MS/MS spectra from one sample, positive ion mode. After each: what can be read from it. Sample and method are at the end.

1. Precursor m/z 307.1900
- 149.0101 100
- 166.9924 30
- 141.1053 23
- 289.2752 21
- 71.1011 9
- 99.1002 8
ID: Ion formula probably C18H27O4+. A better scan would help confirm this. Some main peaks are unassigned, so the spectrum may be mixed. RT 46.0 min.

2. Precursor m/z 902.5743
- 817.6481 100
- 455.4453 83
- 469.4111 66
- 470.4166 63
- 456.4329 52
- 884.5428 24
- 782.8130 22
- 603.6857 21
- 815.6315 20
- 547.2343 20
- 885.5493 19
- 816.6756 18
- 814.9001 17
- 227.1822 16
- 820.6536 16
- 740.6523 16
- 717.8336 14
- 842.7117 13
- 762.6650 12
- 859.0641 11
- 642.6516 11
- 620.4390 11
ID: Ion formula probably C47H85NO13P+. A better scan would help confirm this. RT 47.3 min.

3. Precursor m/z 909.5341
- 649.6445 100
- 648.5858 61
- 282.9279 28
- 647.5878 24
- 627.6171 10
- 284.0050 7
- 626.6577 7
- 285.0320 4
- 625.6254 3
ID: Ion formula probably C47H81NaO13P+. The selected precursor is its M+2 isotope peak. RT 45.6 min.

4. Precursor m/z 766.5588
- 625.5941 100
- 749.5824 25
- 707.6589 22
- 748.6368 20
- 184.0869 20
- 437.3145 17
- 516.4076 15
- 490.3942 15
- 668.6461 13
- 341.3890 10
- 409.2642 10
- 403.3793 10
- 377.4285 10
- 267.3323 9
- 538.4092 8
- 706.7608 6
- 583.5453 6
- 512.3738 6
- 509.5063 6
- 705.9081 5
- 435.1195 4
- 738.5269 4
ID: Ion formula probably C40H81NO10P+. A better scan would help confirm this. RT 46.9 min.

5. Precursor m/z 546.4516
- 447.3824 100 C29H51O3+ (C5H9NO lost)
- 529.4593 62
- 528.4827 25
- 446.7666 13
- 538.1932 8
- 511.4258 5
- 346.2040 3
ID: Ion formula probably C34H60NO4+. RT 46.3 min.

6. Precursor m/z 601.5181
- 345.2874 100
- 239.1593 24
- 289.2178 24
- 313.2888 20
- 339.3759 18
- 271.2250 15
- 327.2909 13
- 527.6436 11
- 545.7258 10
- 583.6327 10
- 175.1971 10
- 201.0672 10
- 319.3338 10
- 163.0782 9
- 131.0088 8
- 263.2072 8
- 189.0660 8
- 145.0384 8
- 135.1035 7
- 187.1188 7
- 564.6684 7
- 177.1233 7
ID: Composition C39H69O4+; not identified further. A better scan would help confirm this. Some main peaks are unassigned, so the spectrum may be mixed. RT 46.9 min.

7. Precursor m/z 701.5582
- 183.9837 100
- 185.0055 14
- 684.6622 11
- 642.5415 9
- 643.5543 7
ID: Ion formula probably C39H78N2O6P+. A better scan would help confirm this. Some main peaks are unassigned, so the spectrum may be mixed. RT 45.9 min.

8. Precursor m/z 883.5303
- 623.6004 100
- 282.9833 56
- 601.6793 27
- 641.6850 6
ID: Composition C45H81NaO13P+; not identified further. A better scan would help confirm this. RT 47.1 min.

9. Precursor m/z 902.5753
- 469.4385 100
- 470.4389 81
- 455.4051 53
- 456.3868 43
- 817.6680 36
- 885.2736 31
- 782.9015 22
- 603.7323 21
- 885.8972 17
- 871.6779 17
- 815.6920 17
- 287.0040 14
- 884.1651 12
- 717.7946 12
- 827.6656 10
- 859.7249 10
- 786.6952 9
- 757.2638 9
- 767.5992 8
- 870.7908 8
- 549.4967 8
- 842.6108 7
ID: Ion formula probably C47H85NO13P+. A better scan would help confirm this. RT 46.0 min.

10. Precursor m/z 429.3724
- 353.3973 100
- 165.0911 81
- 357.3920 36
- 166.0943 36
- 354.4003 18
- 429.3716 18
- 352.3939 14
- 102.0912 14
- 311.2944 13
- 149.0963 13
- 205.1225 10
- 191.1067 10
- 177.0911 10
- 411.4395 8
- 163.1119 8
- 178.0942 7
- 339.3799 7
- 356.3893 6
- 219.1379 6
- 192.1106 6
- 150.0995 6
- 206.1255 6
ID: Composition C29H49O2+; not identified further. RT 46.5 min.

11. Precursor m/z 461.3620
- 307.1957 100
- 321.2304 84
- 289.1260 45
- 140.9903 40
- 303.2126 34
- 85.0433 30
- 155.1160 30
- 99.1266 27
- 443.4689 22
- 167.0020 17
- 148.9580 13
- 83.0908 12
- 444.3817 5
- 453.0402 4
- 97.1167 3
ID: Ion formula probably C29H49O4+. A better scan would help confirm this. Some main peaks are unassigned, so the spectrum may be mixed. RT 47.1 min.

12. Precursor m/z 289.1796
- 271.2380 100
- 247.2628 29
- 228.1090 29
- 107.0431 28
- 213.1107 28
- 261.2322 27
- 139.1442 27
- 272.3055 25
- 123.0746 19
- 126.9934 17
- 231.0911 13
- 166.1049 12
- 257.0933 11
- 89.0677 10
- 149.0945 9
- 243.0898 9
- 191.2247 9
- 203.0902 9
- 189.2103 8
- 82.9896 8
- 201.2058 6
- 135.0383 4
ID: Ion formula probably C18H25O3+. A better scan would help confirm this. Some main peaks are unassigned, so the spectrum may be mixed. RT 46.1 min.

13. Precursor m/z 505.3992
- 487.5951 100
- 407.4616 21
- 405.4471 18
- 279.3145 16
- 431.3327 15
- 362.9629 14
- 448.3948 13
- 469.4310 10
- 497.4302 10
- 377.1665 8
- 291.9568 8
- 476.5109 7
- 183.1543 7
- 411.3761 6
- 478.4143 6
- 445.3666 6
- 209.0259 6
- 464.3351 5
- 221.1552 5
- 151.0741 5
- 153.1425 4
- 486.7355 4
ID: Ion formula probably C30H53N2O4+. A better scan would help confirm this. Some main peaks are unassigned, so the spectrum may be mixed. RT 45.6 min.

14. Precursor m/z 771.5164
- 339.2893 100 C21H39O3+
- 313.2737 97 C19H37O3+
- 459.2482 62 C21H41NaO7P+
- 433.2325 62 C19H39NaO7P+
- 120.9661 51
- 184.0734 18 C9H12O4+•
- 195.0028 10 C3H9NaO6P+
- 361.2710 10 C21H38NaO3+
- 335.2567 6
ID: Ion formula probably C40H77NaO10P+. RT 46.5 min.

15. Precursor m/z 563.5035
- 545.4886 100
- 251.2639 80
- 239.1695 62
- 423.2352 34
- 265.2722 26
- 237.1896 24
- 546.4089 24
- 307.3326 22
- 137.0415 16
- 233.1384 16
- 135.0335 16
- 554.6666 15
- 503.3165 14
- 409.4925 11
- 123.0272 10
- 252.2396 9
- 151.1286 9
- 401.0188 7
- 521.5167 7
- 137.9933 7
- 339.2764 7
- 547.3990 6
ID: Composition C36H67O4+; not identified further. A better scan would help confirm this. RT 46.1 min.

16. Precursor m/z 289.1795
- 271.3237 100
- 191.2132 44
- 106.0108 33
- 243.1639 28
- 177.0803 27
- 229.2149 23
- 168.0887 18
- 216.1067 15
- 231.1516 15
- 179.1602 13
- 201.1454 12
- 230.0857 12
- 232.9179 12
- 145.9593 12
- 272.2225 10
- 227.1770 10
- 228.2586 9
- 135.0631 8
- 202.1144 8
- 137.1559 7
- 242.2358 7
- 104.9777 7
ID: Ion formula probably C18H25O3+. A better scan would help confirm this. Some main peaks are unassigned, so the spectrum may be mixed. RT 47.2 min.

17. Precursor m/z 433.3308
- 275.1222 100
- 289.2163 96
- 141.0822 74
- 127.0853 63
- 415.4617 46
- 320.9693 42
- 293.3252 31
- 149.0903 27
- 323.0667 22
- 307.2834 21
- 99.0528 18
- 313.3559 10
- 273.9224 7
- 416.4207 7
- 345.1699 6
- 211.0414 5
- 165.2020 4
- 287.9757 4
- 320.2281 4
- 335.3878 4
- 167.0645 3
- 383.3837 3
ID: Ion formula probably C27H45O4+. Some main peaks are unassigned, so the spectrum may be mixed. RT 47.3 min.

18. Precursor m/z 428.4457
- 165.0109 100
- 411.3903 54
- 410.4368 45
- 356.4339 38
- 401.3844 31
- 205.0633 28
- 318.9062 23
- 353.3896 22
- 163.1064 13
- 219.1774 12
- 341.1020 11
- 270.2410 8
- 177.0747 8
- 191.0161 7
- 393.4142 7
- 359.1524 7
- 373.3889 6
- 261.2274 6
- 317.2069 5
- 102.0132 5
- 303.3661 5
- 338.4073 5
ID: Ion formula probably C27H58NO2+. RT 46.4 min.

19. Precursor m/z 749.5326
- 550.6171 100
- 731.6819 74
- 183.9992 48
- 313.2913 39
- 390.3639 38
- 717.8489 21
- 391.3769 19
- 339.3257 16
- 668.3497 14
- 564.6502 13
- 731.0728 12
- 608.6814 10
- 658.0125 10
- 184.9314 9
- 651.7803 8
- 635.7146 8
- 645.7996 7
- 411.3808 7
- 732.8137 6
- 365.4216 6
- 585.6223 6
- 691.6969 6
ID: Ion formula probably C40H78O10P+. This ion alone may not settle the call. Some main peaks are unassigned, so the spectrum may be mixed. RT 46.9 min.

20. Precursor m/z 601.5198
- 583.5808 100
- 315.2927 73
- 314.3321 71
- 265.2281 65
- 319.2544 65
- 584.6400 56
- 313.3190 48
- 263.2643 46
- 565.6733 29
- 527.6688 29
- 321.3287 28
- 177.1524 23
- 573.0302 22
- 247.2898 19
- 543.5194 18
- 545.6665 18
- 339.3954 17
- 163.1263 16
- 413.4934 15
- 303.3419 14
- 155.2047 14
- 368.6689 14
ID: Ion formula probably C39H69O4+. A better scan would help confirm this. Some main peaks are unassigned, so the spectrum may be mixed. RT 45.9 min.

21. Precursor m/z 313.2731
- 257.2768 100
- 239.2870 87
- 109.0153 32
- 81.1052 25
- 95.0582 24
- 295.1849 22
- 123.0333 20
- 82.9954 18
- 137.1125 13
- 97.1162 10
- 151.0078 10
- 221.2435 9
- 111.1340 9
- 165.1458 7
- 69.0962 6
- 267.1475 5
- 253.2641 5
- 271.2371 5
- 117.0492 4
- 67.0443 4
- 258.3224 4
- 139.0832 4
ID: Composition C19H37O3+; not identified further. A better scan would help confirm this. Some main peaks are unassigned, so the spectrum may be mixed. RT 46.8 min.

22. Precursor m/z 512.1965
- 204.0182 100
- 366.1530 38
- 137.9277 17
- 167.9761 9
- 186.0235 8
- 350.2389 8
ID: Composition C20H34NO14+; not identified further. A better scan would help confirm this. Some main peaks are unassigned, so the spectrum may be mixed. RT 46.9 min.

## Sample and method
Sample origin: Homo sapiens
Instrument: LTQ Orbitrap Velos
Sample: method: lipidomics, positive mode; time: 0 hours; material: Calu-3 2B4 cells; treatment: MERS-CoV delta4b mutant infection
Project: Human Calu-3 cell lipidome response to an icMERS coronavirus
